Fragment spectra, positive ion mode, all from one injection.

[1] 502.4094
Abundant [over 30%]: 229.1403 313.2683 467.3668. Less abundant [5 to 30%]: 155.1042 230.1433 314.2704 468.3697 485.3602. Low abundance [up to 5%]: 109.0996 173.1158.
Tentative composition C28H56NO6+. tR 13.7 min.
Peak formulas, by exact mass: 109.0996 = C8H13+ | 173.1158 = C9H17O3+ | 229.1403 = C12H21O4+ | 467.3668 = C28H51O5+ (H2O + NH3 lost)

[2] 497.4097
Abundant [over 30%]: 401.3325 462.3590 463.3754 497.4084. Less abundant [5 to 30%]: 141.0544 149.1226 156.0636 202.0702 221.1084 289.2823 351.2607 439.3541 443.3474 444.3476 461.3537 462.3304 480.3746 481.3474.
Tentative composition C32H53N2O2+. This ion alone may not settle the call. tR 13.7 min.

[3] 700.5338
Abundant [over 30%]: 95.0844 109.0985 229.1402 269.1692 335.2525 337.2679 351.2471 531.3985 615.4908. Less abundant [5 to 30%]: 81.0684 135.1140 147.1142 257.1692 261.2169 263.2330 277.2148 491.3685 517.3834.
No confident match or formula. tR 13.7 min.

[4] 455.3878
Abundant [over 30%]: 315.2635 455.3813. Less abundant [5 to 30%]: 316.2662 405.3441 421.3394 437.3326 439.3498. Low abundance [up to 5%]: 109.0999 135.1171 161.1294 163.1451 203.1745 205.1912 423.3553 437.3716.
Tentative formulas, best first: C26H51N2O4+ 0.11. tR 13.8 min.

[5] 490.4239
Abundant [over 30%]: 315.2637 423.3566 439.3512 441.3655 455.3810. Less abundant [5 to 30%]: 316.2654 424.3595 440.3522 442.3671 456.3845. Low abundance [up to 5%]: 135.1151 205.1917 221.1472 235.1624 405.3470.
The ion is C31H56NO3+. A better scan would help confirm this. tR 13.8 min.

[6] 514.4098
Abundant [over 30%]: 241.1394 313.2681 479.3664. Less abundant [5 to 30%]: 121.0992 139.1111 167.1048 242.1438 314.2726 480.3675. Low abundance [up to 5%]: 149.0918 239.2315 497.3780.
The ion is C29H56NO6+. A better scan would help confirm this. Much of the strong signal is not assigned to this ion. tR 13.8 min.

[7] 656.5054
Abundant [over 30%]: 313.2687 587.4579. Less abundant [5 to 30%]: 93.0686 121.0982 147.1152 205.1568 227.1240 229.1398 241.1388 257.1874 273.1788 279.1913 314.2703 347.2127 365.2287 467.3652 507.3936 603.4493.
Tentative composition C37H70NO8+. A better scan would help confirm this. Much of the strong signal is not assigned to this ion. tR 13.9 min.

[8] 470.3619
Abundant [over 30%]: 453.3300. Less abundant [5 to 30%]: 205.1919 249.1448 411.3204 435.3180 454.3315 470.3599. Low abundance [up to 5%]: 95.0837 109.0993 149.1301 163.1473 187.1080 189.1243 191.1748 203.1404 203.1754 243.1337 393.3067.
Tentative composition C30H48NO3+. This ion alone may not settle the call. tR 13.9 min.
Peak formulas, by exact mass: 95.0837 = C7H11+ | 109.0993 = C8H13+ | 163.1473 = C12H19+ | 411.3204 = C28H43O2+ (C2H5NO lost) | 453.3300 = C30H45O3+ (NH3 lost) | 470.3599 = precursor

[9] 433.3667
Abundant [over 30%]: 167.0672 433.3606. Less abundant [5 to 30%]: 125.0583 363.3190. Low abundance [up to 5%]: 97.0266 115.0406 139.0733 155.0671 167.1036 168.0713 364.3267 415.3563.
Tentative formulas, best first: C23H49N2O5+ 0.08. tR 13.9 min.

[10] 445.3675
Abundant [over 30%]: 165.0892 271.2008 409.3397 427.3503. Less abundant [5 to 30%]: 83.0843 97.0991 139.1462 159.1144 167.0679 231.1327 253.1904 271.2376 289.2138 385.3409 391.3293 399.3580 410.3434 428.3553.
Fragments with one fitting formula: 139.1462 C10H19+, 97.0991 C7H13+, 83.0843 C6H11+. Tentative formulas, best first: C24H49N2O5+ 0.36. tR 13.9 min.

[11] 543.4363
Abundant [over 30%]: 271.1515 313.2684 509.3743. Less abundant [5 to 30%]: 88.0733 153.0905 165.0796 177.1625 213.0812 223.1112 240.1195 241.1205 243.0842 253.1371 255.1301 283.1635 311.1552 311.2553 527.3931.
The ion is C30H59N2O6+. This ion alone may not settle the call. tR 13.9 min.

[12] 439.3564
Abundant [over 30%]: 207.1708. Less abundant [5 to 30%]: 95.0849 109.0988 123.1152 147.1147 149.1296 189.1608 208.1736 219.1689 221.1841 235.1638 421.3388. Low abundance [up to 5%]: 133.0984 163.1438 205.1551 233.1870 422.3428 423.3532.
Tentative formulas, best first: C25H47N2O4+ 0.09. tR 14.0 min.

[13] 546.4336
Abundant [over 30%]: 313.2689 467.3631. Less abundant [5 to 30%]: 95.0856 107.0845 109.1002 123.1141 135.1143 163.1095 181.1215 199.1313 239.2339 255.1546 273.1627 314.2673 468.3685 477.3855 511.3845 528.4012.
Tentative composition C30H60NO7+. This ion alone may not settle the call. tR 14.0 min.
Peak formulas, by exact mass: 95.0856 = C7H11+ | 107.0845 = C8H11+ | 109.1002 = C8H13+ | 163.1095 = C11H15O+ | 181.1215 = C11H17O2+ | 199.1313 = C11H19O3+ | 239.2339 = C16H31O+ | 314.2673 = C18H36NO3+

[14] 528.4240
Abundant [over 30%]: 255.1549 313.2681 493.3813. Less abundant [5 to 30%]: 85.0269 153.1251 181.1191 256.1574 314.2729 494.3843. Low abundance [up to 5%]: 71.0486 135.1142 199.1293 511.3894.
The ion is C30H58NO6+. A better scan would help confirm this. Much of the strong signal is not assigned to this ion. tR 14.0 min.

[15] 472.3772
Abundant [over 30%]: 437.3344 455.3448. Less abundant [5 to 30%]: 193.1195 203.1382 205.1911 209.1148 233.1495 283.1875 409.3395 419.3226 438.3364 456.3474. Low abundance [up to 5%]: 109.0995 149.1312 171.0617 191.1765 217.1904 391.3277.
The ion is C30H50NO3+. A better scan would help confirm this. tR 14.0 min.

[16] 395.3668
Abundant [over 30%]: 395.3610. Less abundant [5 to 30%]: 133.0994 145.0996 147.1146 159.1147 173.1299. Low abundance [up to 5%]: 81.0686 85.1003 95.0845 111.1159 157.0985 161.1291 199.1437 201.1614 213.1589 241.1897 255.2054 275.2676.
Tentative formulas, best first: C29H47+ 0.51. Under C29H47+: fragment formulas: 201.1614 C15H21+, 159.1147 C12H15+, 145.0996 C11H13+, 111.1159 C8H15+, 95.0845 C7H11+, 85.1003 C6H13+, 81.0686 C6H9+. tR 14.1 min.

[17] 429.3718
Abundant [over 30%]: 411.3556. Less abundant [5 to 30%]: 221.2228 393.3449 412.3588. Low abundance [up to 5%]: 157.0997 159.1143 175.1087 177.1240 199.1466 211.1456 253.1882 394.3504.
Tentative formulas, best first: C24H49N2O4+ 0.14. tR 14.1 min.

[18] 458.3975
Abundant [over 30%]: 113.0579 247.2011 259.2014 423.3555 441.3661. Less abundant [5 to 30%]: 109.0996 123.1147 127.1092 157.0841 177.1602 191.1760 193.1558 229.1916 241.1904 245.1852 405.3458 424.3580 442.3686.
The ion is C30H52NO2+. A better scan would help confirm this. tR 14.1 min.

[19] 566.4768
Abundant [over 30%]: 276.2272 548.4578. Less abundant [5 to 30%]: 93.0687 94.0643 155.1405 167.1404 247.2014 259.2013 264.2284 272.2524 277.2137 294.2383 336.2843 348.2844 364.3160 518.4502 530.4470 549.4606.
Tentative composition C34H64NO5+. tR 14.2 min.

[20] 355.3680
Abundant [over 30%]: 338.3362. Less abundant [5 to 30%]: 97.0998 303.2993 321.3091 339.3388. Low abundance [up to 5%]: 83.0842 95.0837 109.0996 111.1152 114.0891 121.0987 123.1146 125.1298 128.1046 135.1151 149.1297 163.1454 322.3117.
The ion is C22H47N2O+. This ion alone may not settle the call. tR 14.2 min.

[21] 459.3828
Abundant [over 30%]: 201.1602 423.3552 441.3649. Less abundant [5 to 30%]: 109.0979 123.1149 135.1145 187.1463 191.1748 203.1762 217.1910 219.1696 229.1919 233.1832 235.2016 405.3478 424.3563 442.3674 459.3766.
The ion is C30H51O3+. Much of the strong signal is not assigned to this ion. tR 14.2 min.

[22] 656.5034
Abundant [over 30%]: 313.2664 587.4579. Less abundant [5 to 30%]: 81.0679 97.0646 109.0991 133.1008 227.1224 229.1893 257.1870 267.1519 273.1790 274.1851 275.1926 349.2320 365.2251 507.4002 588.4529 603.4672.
Tentative composition C37H70NO8+. A better scan would help confirm this. Much of the strong signal is not assigned to this ion. tR 14.3 min.

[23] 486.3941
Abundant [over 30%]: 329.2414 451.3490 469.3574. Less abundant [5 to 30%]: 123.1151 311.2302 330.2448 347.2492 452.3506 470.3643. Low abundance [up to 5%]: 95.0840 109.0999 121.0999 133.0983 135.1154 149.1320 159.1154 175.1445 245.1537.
Likely formula C31H48O3 ([M+NH4]+, ion C31H52NO3+). Much of the strong signal is not assigned to this ion. tR 14.3 min.

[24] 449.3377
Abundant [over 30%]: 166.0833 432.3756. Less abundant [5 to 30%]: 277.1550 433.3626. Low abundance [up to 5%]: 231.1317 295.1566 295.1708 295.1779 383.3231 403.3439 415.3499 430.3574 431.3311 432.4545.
The ion is C26H45N2O4+. This ion alone may not settle the call. Much of the strong signal is not assigned to this ion. tR 14.4 min.

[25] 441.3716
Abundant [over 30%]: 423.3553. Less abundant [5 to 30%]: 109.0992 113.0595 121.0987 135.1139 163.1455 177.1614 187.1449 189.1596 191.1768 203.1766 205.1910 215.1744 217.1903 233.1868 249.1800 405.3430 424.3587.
Tentative formulas, best first: C25H49N2O4+ 0.16. tR 14.4 min.

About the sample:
Organism or sample type: Euphorbia cyparissias
Mass spectrometer: Maxis II q-TOF
Preparation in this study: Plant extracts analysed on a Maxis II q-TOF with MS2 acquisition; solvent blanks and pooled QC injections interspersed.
Study: Various plant parts
Tags: Euphorbia, LC-MS
